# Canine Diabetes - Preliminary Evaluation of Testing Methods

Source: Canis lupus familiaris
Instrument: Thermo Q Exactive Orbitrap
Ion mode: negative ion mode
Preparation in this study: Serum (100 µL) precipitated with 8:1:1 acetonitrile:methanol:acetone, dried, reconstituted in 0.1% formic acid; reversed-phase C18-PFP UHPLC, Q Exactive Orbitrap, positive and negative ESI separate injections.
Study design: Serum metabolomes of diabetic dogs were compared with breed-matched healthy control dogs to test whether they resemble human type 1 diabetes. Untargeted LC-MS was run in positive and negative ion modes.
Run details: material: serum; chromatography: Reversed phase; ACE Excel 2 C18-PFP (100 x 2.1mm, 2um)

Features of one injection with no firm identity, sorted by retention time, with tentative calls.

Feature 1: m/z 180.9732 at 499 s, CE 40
68.9952 218 CF3- loss of C2HNaO4
78.9585 49
83.0246 58
86.9861 168 CHFNaO2- loss of C2F2O2
92.0829 49
92.9197 722
92.9937 999
112.9856 591 C2F3O2- loss of CHNaO2
136.9097 106
136.9840 838 C2HF3NaO2- loss of CO2
180.9728 93 precursor
Interpretation: Tentatively Trifluoroacetic acid, O=C(O)C(F)(F)F (C2HF3O2, [M-H+HCOONa]-). Another ion of the same compound would help confirm this.

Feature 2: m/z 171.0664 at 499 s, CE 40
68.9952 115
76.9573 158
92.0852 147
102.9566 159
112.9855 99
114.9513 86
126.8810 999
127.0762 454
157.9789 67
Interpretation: Best ion formula, uncertain: C8H11O4-. The call may need more than this one scan. Much of the strong signal is not assigned to this ion. The spectrum may be mixed.

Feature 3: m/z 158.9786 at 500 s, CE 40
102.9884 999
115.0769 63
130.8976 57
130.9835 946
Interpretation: Probably not a sample metabolite as such: magnesium adduct ion, MgC3H3O6-. A better scan would help confirm this.

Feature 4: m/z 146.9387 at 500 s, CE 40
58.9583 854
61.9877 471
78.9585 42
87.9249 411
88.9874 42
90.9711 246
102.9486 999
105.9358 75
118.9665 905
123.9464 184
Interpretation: Reads as inorganic or metal-containing ion.

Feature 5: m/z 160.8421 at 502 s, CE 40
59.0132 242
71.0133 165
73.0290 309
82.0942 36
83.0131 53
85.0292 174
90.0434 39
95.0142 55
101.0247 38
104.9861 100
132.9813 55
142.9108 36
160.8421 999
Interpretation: No formula scored well. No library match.

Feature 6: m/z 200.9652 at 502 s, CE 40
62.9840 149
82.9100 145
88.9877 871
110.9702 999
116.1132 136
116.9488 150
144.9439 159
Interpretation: Reads as inorganic or metal-containing ion.

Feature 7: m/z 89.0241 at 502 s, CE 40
59.0131 100 C2H3O2- loss of CH2O
60.9924 999 CHO3- loss of C2H4
89.0241 405 precursor
Interpretation: C3H5O3-; most likely C3H6O3 as [M-H]-. No structure assigned. A better scan would help confirm this. The spectrum may be mixed.
Chance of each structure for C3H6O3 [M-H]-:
Lactic acid, CC(O)C(=O)O (0.32)
Dihydroxyacetone, O=C(CO)CO (0.13)
oxetane-2,2-diol, OC1(O)CCO1 (0.08)
3-hydroxypropionic acid, O=C(O)CCO (0.06)
prop-2-ene-1,1,1-triol, C=CC(O)(O)O (0.05)
other (0.36)

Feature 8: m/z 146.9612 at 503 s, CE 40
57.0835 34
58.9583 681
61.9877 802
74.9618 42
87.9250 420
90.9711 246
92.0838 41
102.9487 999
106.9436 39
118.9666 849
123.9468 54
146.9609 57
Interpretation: Reads as inorganic or metal-containing ion. The spectrum may be mixed.

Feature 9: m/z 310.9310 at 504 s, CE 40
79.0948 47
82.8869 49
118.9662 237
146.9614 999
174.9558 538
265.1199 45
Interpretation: Reads as inorganic or metal-containing ion.

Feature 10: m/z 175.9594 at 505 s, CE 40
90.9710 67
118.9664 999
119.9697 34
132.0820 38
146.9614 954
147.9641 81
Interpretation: Reads as inorganic or metal-containing ion.

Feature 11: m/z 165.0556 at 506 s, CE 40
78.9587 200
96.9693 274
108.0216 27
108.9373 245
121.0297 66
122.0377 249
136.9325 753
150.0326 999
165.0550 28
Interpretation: Composition C9H9O3-; not identified further. A better scan would help confirm this. Much of the strong signal is not assigned to this ion. The spectrum may be mixed.

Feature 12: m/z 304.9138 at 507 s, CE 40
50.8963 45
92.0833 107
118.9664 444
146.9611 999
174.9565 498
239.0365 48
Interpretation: Reads as inorganic or metal-containing ion.

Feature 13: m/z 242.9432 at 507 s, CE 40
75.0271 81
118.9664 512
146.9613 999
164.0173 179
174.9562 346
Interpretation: Reads as inorganic or metal-containing ion.

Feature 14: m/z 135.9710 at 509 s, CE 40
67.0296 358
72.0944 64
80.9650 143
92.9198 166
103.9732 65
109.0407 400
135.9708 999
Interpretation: C2H2NO4S-; most likely C2H3NO4S as [M-H]-. No structure assigned.

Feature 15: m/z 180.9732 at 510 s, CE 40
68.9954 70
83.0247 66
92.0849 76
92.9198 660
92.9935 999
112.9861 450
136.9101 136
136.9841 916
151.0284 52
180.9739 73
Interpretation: Reads as inorganic or metal-containing ion.

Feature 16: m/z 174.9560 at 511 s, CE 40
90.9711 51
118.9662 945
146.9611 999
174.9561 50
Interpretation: Probably not a sample metabolite as such: calcium adduct ion, CaC3H3O6-.

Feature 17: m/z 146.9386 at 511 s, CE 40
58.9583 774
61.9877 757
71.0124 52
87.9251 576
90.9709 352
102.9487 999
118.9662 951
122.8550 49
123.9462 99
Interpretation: Reads as inorganic or metal-containing ion.

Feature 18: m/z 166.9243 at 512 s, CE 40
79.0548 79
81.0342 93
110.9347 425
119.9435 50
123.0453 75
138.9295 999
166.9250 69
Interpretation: Reads as inorganic or metal-containing ion.

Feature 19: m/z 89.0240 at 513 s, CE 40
59.0133 102 C2H3O2- loss of CH2O
60.9924 999 CHO3- loss of C2H4
89.0241 490 precursor
Interpretation: [M-H]- of C3H6O3; probably Dihydroxyacetone, O=C(CO)CO or a near isomer. The spectrum may be mixed.
Chance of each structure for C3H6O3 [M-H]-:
Dihydroxyacetone, O=C(CO)CO (0.16)
Lactic acid, CC(O)C(=O)O (0.15)
3-hydroxypropionic acid, O=C(O)CCO (0.07)
other (0.62)

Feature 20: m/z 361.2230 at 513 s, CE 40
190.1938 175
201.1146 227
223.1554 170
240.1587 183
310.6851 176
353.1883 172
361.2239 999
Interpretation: Composition C18H33O7-; not identified further. A better scan would help confirm this.

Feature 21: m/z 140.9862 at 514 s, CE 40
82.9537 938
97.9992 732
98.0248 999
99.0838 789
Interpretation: Best ion formula, uncertain: C2H5O5S-. Much of the strong signal is not assigned to this ion.

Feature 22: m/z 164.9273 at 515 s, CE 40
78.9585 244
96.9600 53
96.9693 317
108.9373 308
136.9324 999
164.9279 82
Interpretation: Reads as inorganic or metal-containing ion.
